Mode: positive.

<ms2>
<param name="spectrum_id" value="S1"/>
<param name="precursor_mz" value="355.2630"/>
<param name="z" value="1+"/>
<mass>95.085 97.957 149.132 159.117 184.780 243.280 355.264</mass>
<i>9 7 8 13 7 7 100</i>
<ion>"C7H11+" "" "C11H17+" "C12H15+" "" "" "C24H35O2+ (precursor)"</ion>
</ms2>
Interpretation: Best ion formula, uncertain: C24H35O2+. Observed at 337 s.
Possible structures (probability): CCOC(=O)C=C(C)C=CC=C(C)C=CC1=C(C)C2(CCC1(C)C)CC2 as [M+H]+, p=0.09; 3a,7k-chenodeoxy-cholic-acid, CC(CCC(=O)O)C1CCC2C3C(=O)CC4CC(O)CCC4(C)C3CCC12C as [M+H-2H2O]+, p=0.04; not listed, p=0.87

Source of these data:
Species: Rattus
Mass spectrometer: Q Exactive
Preparation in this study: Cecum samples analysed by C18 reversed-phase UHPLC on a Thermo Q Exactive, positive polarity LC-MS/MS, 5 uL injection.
Material: cecum
Method: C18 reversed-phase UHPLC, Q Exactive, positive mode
Study: SEED - Rat Cecum
